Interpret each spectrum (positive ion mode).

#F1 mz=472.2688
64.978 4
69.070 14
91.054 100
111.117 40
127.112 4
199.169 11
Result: [M+NH4]+ of C27H34O6; a weak lead is CC(C)C(=O)OCC(C)(C)C(OC(=O)c1ccccc1C(=O)OCc1ccccc1)C(C)C or something close to it. Likely class: Benzene and substituted derivatives. It comes off at 461 s.
Ranked candidates for C27H34O6 [M+NH4]+: CC(C)C(=O)OCC(C)(C)C(OC(=O)c1ccccc1C(=O)OCc1ccccc1)C(C)C: 0.54; CCC(OC(=O)c1ccccc1C(=O)OCc1ccccc1)C(C)C(C)(C)OC(=O)C(C)C: 0.03; not listed: 0.43
Peaks: 199.169: C12H23O2+; 111.117: C8H15+; 91.054: C7H7+; 69.070: C5H9+

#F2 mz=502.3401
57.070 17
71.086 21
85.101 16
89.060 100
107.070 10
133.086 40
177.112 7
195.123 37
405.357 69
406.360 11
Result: [M+NH4]+ of C23H48O8S; a weak lead is CCCCCCCCCCCCCCCOCCOCCOCCOCCOS(=O)(=O)O or something close to it. It comes off at 456 s.
Ranked candidates for C23H48O8S [M+NH4]+: CCCCCCCCCCCCCCCOCCOCCOCCOCCOS(=O)(=O)O: 0.63; not listed: 0.37
Peaks: 405.357: C23H49O5+ loss of H3NO3S; 195.123: C8H19O5+; 177.112: C8H17O4+; 133.086: C6H13O3+; 107.070: C4H11O3+; 89.060: C4H9O2+; 85.101: C6H13+; 71.086: C5H11+; 57.070: C4H9+

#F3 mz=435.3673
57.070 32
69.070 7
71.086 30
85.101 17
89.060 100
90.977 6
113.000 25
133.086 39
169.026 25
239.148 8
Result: [M+H]+ of C24H50O6; a weak lead is CCCCCCCCCCCCCCOCCOCCOCCOCCOCCO or something close to it. Likely class: Organooxygen compounds. It comes off at 468 s.
Ranked candidates for C24H50O6 [M+H]+: CCCCCCCCCCCCCCOCCOCCOCCOCCOCCO: 0.52; not listed: 0.48
Peaks: 239.148: C10H23O6+; 85.101: C6H13+; 71.086: C5H11+; 69.070: C5H9+; 57.070: C4H9+

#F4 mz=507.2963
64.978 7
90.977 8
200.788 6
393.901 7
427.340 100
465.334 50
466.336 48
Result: [M+Na]+ of C23H48O8S; a weak lead is CCCCCCCCCCCCCCCOCCOCCOCCOCCOS(=O)(=O)O or something close to it. Likely class: Organic sulfuric acids and derivatives. Another ion of the same compound would help confirm this. It comes off at 457 s.
Peaks: 427.340: C23H48NaO5+ loss of SO3

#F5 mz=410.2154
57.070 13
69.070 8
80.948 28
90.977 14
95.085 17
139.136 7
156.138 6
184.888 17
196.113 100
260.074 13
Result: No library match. No confident formula. By mass alone: 95.085 C7H11+, 69.070 C5H9+, 57.070 C4H9+. It comes off at 494 s.

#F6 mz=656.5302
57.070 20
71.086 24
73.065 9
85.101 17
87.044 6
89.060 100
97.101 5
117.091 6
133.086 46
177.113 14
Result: Likely CCCCCCCCCCCCCCCCOCCOCCOCCOCCOCCOCCOCCOCCOCCO or a close isomer (C34H70O10, [M+NH4]+). Likely class: Organooxygen compounds. It comes off at 503 s.
Ranked candidates for C34H70O10 [M+NH4]+: CCCCCCCCCCCCCCCCOCCOCCOCCOCCOCCOCCOCCOCCOCCO: 0.71; not listed: 0.29
Peaks: 117.091: C6H13O2+; 97.101: C7H13+; 87.044: C4H7O2+; 85.101: C6H13+; 73.065: C4H9O+; 71.086: C5H11+; 57.070: C4H9+

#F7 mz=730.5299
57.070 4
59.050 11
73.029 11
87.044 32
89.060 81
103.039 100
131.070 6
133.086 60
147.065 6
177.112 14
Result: Ion C36H76NO13+, likely [M+NH4]+ of C36H72O13; structure open. Likely class: Carboxylic acids and derivatives. It comes off at 451 s.
Ranked candidates for C36H72O13 [M+NH4]+: CCCCCCCCCCOCCOCCOCCOCCOCCOCCOCCOCCOCCOCCOCC(=O)OC(C)(C)C: 0.13; CCCCCCCCCCCCCCOC(=O)COCCOCCOCCOCCOCCOCCOCCOCCOCCOCCO (in silico): 0.09; CCCCCCCCCCCCCCOCCOCCOCCOCCOCCOCCOCCOCCOCCOCCOCC(=O)O: 0.08; not listed: 0.70
Peaks: 177.112: C8H17O4+; 147.065: C6H11O4+; 133.086: C6H13O3+; 131.070: C6H11O3+; 103.039: C4H7O3+; 89.060: C4H9O2+; 87.044: C4H7O2+; 73.029: C3H5O2+; 59.050: C3H7O+

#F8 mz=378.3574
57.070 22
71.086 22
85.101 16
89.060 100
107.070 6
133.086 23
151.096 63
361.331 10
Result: [M+NH4]+ of C21H44O4; a weak lead is 2-[2-(2-pentadecoxyethoxy)ethoxy]ethanol, CCCCCCCCCCCCCCCOCCOCCOCCO or something close to it. Likely class: Organooxygen compounds. It comes off at 491 s.
Ranked candidates for C21H44O4 [M+NH4]+: 2-[2-(2-pentadecoxyethoxy)ethoxy]ethanol, CCCCCCCCCCCCCCCOCCOCCOCCO: 0.65; not listed: 0.35
Peaks: 361.331: C21H45O4+ loss of NH3; 151.096: C6H15O4+; 107.070: C4H11O3+; 85.101: C6H13+; 71.086: C5H11+; 57.070: C4H9+

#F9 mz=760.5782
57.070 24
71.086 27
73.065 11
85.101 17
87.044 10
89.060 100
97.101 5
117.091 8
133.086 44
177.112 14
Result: [M+NH4]+ of C38H78O13; a weak lead is CCCCCCCCCCCCCCOCCOCCOCCOCCOCCOCCOCCOCCOCCOCCOCCOCCO or something close to it. Likely class: Organooxygen compounds. It comes off at 456 s.
Ranked candidates for C38H78O13 [M+NH4]+: CCCCCCCCCCCCCCOCCOCCOCCOCCOCCOCCOCCOCCOCCOCCOCCOCCO: 0.53; not listed: 0.47
Peaks: 177.112: C8H17O4+; 133.086: C6H13O3+; 117.091: C6H13O2+; 97.101: C7H13+; 89.060: C4H9O2+; 87.044: C4H7O2+; 85.101: C6H13+; 73.065: C4H9O+; 71.086: C5H11+; 57.070: C4H9+

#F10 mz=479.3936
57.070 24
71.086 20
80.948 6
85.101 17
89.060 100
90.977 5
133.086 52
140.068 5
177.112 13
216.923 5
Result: [M+H]+ of C26H54O7; a weak lead is 3,6,9,12,15,18-Hexaoxadotriacontan-1-ol, CCCCCCCCCCCCCCOCCOCCOCCOCCOCCOCCO or something close to it. It comes off at 467 s.
Ranked candidates for C26H54O7 [M+H]+: 3,6,9,12,15,18-Hexaoxadotriacontan-1-ol, CCCCCCCCCCCCCCOCCOCCOCCOCCOCCOCCO: 0.66; not listed: 0.34
Peaks: 85.101: C6H13+; 71.086: C5H11+; 57.070: C4H9+

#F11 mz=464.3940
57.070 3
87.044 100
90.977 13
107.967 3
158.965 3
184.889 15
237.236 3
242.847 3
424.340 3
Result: Best ion formula, uncertain: C25H54NO6+. It comes off at 524 s.
Peaks: 87.044: C4H7O2+

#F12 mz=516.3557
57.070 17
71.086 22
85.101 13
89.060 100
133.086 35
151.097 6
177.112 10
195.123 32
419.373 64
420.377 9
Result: [M+NH4]+ of C24H50O8S; a weak lead is CCCCCCCCCCCCCCCCOCCOCCOCCOCCOS(=O)(=O)O or something close to it. It comes off at 481 s.
Ranked candidates for C24H50O8S [M+NH4]+: CCCCCCCCCCCCCCCCOCCOCCOCCOCCOS(=O)(=O)O: 0.65; not listed: 0.35
Peaks: 419.373: C24H51O5+ loss of H3NO3S; 195.123: C8H19O5+; 177.112: C8H17O4+; 151.097: C6H15O4+; 133.086: C6H13O3+; 89.060: C4H9O2+; 85.101: C6H13+; 71.086: C5H11+; 57.070: C4H9+

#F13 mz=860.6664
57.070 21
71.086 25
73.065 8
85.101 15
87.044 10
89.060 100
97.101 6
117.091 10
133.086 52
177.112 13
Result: [M+NH4]+ of C44H90O14; a weak lead is CCCCCCCCCCCCCCCCCCOCCOCCOCCOCCOCCOCCOCCOCCOCCOCCOCCOCCOCCO or something close to it. Likely class: Organooxygen compounds. It comes off at 533 s.
Ranked candidates for C44H90O14 [M+NH4]+: CCCCCCCCCCCCCCCCCCOCCOCCOCCOCCOCCOCCOCCOCCOCCOCCOCCOCCOCCO: 0.58; not listed: 0.42
Peaks: 177.112: C8H17O4+; 133.086: C6H13O3+; 117.091: C6H13O2+; 97.101: C7H13+; 89.060: C4H9O2+; 87.044: C4H7O2+; 85.101: C6H13+; 73.065: C4H9O+; 71.086: C5H11+; 57.070: C4H9+

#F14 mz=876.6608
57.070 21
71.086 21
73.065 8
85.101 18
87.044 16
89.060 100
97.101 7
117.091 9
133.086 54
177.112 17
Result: [M+NH4]+ of C44H90O15; a weak lead is CCCCCCCCCCCCCCCCOCCOCCOCCOCCOCCOCCOCCOCCOCCOCCOCCOCCOCCOCCO or something close to it. Likely class: Organooxygen compounds. It comes off at 495 s.
Ranked candidates for C44H90O15 [M+NH4]+: CCCCCCCCCCCCCCCCOCCOCCOCCOCCOCCOCCOCCOCCOCCOCCOCCOCCOCCOCCO: 0.60; not listed: 0.40
Peaks: 177.112: C8H17O4+; 133.086: C6H13O3+; 117.091: C6H13O2+; 97.101: C7H13+; 89.060: C4H9O2+; 87.044: C4H7O2+; 85.101: C6H13+; 73.065: C4H9O+; 71.086: C5H11+; 57.070: C4H9+

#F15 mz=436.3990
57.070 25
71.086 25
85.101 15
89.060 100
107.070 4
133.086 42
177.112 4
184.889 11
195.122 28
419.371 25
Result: Likely 2-[2-[2-(2-hexadecoxyethoxy)ethoxy]ethoxy]ethanol, CCCCCCCCCCCCCCCCOCCOCCOCCOCCO or a close isomer (C24H50O5, [M+NH4]+). Likely class: Organooxygen compounds. It comes off at 509 s.
Ranked candidates for C24H50O5 [M+NH4]+: 2-[2-[2-(2-hexadecoxyethoxy)ethoxy]ethoxy]ethanol, CCCCCCCCCCCCCCCCOCCOCCOCCOCCO: 0.70; not listed: 0.30
Peaks: 419.371: C24H51O5+ loss of NH3; 107.070: C4H11O3+; 85.101: C6H13+; 71.086: C5H11+; 57.070: C4H9+

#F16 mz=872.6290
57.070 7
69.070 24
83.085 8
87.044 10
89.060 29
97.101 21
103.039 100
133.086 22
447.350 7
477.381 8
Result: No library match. No confident formula. By mass alone: 133.086 C6H13O3+, 103.039 C4H7O3+, 97.101 C7H13+, 89.060 C4H9O2+, 87.044 C4H7O2+, 83.085 C6H11+, 69.070 C5H9+, 57.070 C4H9+. It comes off at 500 s.

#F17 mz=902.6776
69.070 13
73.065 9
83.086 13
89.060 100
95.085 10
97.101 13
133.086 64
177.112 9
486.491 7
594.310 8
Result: Ion C46H96NO15+, likely [M+NH4]+ of C46H92O15; structure open. It comes off at 501 s.
Ranked candidates for C46H92O15 [M+NH4]+: CCCCCCCCC=CCCCCCCCCOCCOCCOCCOCCOCCOCCOCCOCCOCCOCCOCCOCCOCCOCCO (in silico): 0.07; CCCCCCCCCCCCCCCCCCCC(=O)OCCOCCOCCOCCOCCOCCOCCOCCOCCOCCOCCOCCOCCO: 0.06; not listed: 0.87
Peaks: 177.112: C8H17O4+; 133.086: C6H13O3+; 97.101: C7H13+; 95.085: C7H11+; 89.060: C4H9O2+; 83.086: C6H11+; 73.065: C4H9O+; 69.070: C5H9+

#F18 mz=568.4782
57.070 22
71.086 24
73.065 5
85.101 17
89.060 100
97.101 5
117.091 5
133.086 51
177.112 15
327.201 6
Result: [M+NH4]+ of C30H62O8; a weak lead is CCCCCCCCCCCCCCCCOCCOCCOCCOCCOCCOCCOCCO or something close to it. Likely class: Organooxygen compounds. It comes off at 505 s.
Ranked candidates for C30H62O8 [M+NH4]+: CCCCCCCCCCCCCCCCOCCOCCOCCOCCOCCOCCOCCO: 0.68; not listed: 0.32
Peaks: 327.201: C14H31O8+; 117.091: C6H13O2+; 97.101: C7H13+; 85.101: C6H13+; 73.065: C4H9O+; 71.086: C5H11+; 57.070: C4H9+

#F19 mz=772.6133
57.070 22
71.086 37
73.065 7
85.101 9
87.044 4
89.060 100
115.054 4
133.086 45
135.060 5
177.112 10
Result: [M+NH4]+ of C40H82O12; a weak lead is CCCCCCCCCCCCCCCCCCOCCOCCOCCOCCOCCOCCOCCOCCOCCOCCOCCO or something close to it. Likely class: Organooxygen compounds. It comes off at 537 s.
Ranked candidates for C40H82O12 [M+NH4]+: CCCCCCCCCCCCCCCCCCOCCOCCOCCOCCOCCOCCOCCOCCOCCOCCOCCO: 0.58; not listed: 0.42
Peaks: 177.112: C8H17O4+; 133.086: C6H13O3+; 115.054: C9H7+; 89.060: C4H9O2+; 85.101: C6H13+; 73.065: C4H9O+; 71.086: C5H11+; 57.070: C4H9+

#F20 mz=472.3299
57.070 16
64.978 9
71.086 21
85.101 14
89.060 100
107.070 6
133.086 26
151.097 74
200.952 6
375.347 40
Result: [M+NH4]+ of C22H46O7S; a weak lead is 2-[2-(2-hexadecoxyethoxy)ethoxy]ethyl hydrogen sulfate, CCCCCCCCCCCCCCCCOCCOCCOCCOS(=O)(=O)O or something close to it. Likely class: Organic sulfuric acids and derivatives. It comes off at 477 s.
Ranked candidates for C22H46O7S [M+NH4]+: 2-[2-(2-hexadecoxyethoxy)ethoxy]ethyl hydrogen sulfate, CCCCCCCCCCCCCCCCOCCOCCOCCOS(=O)(=O)O: 0.63; not listed: 0.37
Peaks: 375.347: C22H47O4+ loss of H3NO3S; 151.097: C6H15O4+; 133.086: C6H13O3+; 107.070: C4H11O3+; 89.060: C4H9O2+; 85.101: C6H13+; 71.086: C5H11+; 57.070: C4H9+

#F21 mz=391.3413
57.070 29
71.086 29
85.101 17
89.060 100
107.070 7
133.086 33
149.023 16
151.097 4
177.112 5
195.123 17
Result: [M+H]+ of C22H46O5; a weak lead is 2-[2-[2-(2-tetradecoxyethoxy)ethoxy]ethoxy]ethanol, CCCCCCCCCCCCCCOCCOCCOCCOCCO or something close to it. Likely class: Organooxygen compounds. It comes off at 468 s.
Ranked candidates for C22H46O5 [M+H]+: 2-[2-[2-(2-tetradecoxyethoxy)ethoxy]ethoxy]ethanol, CCCCCCCCCCCCCCOCCOCCOCCOCCO: 0.65; not listed: 0.35
Peaks: 195.123: C8H19O5+; 151.097: C6H15O4+; 107.070: C4H11O3+; 85.101: C6H13+; 71.086: C5H11+; 57.070: C4H9+

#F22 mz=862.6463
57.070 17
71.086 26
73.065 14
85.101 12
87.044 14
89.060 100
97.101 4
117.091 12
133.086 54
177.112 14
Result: [M+NH4]+ of C43H88O15; a weak lead is CCCCCCCCCCCCCCCOCCOCCOCCOCCOCCOCCOCCOCCOCCOCCOCCOCCOCCOCCO or something close to it. Likely class: Organooxygen compounds. It comes off at 475 s.
Ranked candidates for C43H88O15 [M+NH4]+: CCCCCCCCCCCCCCCOCCOCCOCCOCCOCCOCCOCCOCCOCCOCCOCCOCCOCCOCCO: 0.54; not listed: 0.46
Peaks: 177.112: C8H17O4+; 133.086: C6H13O3+; 117.091: C6H13O2+; 89.060: C4H9O2+; 87.044: C4H7O2+; 85.101: C6H13+; 73.065: C4H9O+; 71.086: C5H11+; 57.070: C4H9+

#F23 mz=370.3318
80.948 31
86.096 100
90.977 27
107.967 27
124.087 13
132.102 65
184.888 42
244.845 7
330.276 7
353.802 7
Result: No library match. No confident formula. By mass alone: 124.087 C6H10N3+, 86.096 C5H12N+. It comes off at 483 s.

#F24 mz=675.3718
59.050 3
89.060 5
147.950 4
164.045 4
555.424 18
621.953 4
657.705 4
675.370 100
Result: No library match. No confident formula. By mass alone: 89.060 C4H9O2+, 59.050 C3H7O+. It comes off at 488 s.

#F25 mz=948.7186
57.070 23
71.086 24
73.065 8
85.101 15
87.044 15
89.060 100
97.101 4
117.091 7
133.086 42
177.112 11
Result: Ion C48H102NO16+, likely [M+NH4]+ of C48H98O16; structure open. Likely class: Organooxygen compounds. It comes off at 531 s.
Ranked candidates for C48H98O16 [M+NH4]+: CCCCCCCCCCCCCCCCCCOCCOCCOCCOCCOCCOCCOCCOCCOCCOCCOCCOCCOCCOCCOCCO: 0.48; not listed: 0.52
Peaks: 177.112: C8H17O4+; 133.086: C6H13O3+; 117.091: C6H13O2+; 89.060: C4H9O2+; 87.044: C4H7O2+; 85.101: C6H13+; 73.065: C4H9O+; 71.086: C5H11+; 57.070: C4H9+

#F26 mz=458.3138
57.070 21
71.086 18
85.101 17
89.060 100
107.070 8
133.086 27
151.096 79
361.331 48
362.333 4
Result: [M+NH4]+ of C21H44O7S; a weak lead is 2-[2-(2-pentadecoxyethoxy)ethoxy]ethyl hydrogen sulfate, CCCCCCCCCCCCCCCOCCOCCOCCOS(=O)(=O)O or something close to it. Likely class: Organic sulfuric acids and derivatives. It comes off at 451 s.
Ranked candidates for C21H44O7S [M+NH4]+: 2-[2-(2-pentadecoxyethoxy)ethoxy]ethyl hydrogen sulfate, CCCCCCCCCCCCCCCOCCOCCOCCOS(=O)(=O)O: 0.70; not listed: 0.30
Peaks: 361.331: C21H45O4+ loss of H3NO3S; 151.096: C6H15O4+; 133.086: C6H13O3+; 107.070: C4H11O3+; 89.060: C4H9O2+; 85.101: C6H13+; 71.086: C5H11+; 57.070: C4H9+

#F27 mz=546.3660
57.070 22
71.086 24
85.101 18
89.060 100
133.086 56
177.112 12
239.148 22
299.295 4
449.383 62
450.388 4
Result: Likely CCCCCCCCCCCCCCCOCCOCCOCCOCCOCCOS(=O)(=O)O or a close isomer (C25H52O9S, [M+NH4]+). Likely class: Organic sulfuric acids and derivatives. It comes off at 457 s.
Ranked candidates for C25H52O9S [M+NH4]+: CCCCCCCCCCCCCCCOCCOCCOCCOCCOCCOS(=O)(=O)O: 0.71; not listed: 0.29
Peaks: 449.383: C25H53O6+ loss of H3NO3S; 299.295: C19H39O2+; 239.148: C10H23O6+; 177.112: C8H17O4+; 133.086: C6H13O3+; 89.060: C4H9O2+; 85.101: C6H13+; 71.086: C5H11+; 57.070: C4H9+

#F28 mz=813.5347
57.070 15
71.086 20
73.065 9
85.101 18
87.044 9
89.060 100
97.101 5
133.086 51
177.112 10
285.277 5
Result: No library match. No confident formula. By mass alone: 133.086 C6H13O3+, 89.060 C4H9O2+, 87.044 C4H7O2+, 85.101 C6H13+, 73.065 C4H9O+, 71.086 C5H11+, 57.070 C4H9+. It comes off at 439 s.

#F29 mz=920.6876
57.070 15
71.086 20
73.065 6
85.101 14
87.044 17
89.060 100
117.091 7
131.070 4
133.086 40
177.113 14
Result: Likely CCCCCCCCCCCCCCCCOCCOCCOCCOCCOCCOCCOCCOCCOCCOCCOCCOCCOCCOCCOCCO or a close isomer (C46H94O16, [M+NH4]+). It comes off at 494 s.
Ranked candidates for C46H94O16 [M+NH4]+: CCCCCCCCCCCCCCCCOCCOCCOCCOCCOCCOCCOCCOCCOCCOCCOCCOCCOCCOCCOCCO: 0.72; not listed: 0.28
Peaks: 177.113: C8H17O4+; 133.086: C6H13O3+; 131.070: C6H11O3+; 117.091: C6H13O2+; 89.060: C4H9O2+; 87.044: C4H7O2+; 85.101: C6H13+; 73.065: C4H9O+; 71.086: C5H11+; 57.070: C4H9+

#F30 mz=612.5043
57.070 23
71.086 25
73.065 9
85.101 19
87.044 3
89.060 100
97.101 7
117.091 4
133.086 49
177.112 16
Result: [M+NH4]+ of C32H66O9; a weak lead is CCCCCCCCCCCCCCCCOCCOCCOCCOCCOCCOCCOCCOCCO or something close to it. It comes off at 505 s.
Ranked candidates for C32H66O9 [M+NH4]+: CCCCCCCCCCCCCCCCOCCOCCOCCOCCOCCOCCOCCOCCO: 0.70; not listed: 0.30
Peaks: 97.101: C7H13+; 85.101: C6H13+; 73.065: C4H9O+; 71.086: C5H11+; 57.070: C4H9+

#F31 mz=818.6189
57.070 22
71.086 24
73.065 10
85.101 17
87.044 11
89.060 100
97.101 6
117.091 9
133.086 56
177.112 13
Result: [M+NH4]+ of C41H84O14; a weak lead is CCCCCCCCCCCCCCCOCCOCCOCCOCCOCCOCCOCCOCCOCCOCCOCCOCCOCCO or something close to it. Likely class: Organooxygen compounds. It comes off at 476 s.
Ranked candidates for C41H84O14 [M+NH4]+: CCCCCCCCCCCCCCCOCCOCCOCCOCCOCCOCCOCCOCCOCCOCCOCCOCCOCCO: 0.52; not listed: 0.48
Peaks: 177.112: C8H17O4+; 133.086: C6H13O3+; 117.091: C6H13O2+; 97.101: C7H13+; 89.060: C4H9O2+; 87.044: C4H7O2+; 85.101: C6H13+; 73.065: C4H9O+; 71.086: C5H11+; 57.070: C4H9+

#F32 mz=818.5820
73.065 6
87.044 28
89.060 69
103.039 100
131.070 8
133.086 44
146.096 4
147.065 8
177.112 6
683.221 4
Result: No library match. No confident formula. By mass alone: 133.086 C6H13O3+, 131.070 C6H11O3+, 103.039 C4H7O3+, 89.060 C4H9O2+, 87.044 C4H7O2+, 73.065 C4H9O+. It comes off at 449 s.

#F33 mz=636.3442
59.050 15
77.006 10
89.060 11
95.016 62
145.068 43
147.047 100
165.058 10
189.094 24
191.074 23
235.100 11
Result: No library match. No confident formula. By mass alone: 89.060 C4H9O2+, 59.050 C3H7O+. It comes off at 480 s.

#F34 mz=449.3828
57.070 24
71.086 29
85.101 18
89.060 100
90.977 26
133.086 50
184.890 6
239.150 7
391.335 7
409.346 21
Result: [M+H]+ of C25H52O6; a weak lead is CCCCCCCCCCCCCCCOCCOCCOCCOCCOCCO or something close to it. It comes off at 490 s.
Ranked candidates for C25H52O6 [M+H]+: CCCCCCCCCCCCCCCOCCOCCOCCOCCOCCO: 0.59; not listed: 0.41
Peaks: 239.150: C10H23O6+; 85.101: C6H13+; 71.086: C5H11+; 57.070: C4H9+

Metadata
Sample origin: Mus musculus
MS platform: Q Exactive
Preparation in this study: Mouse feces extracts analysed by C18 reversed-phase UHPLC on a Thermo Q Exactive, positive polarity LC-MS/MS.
Genotype: ob/ob leptin-deficient
Medium: normal chow diet
Material: feces
Title: SEED - Fpr1
Repository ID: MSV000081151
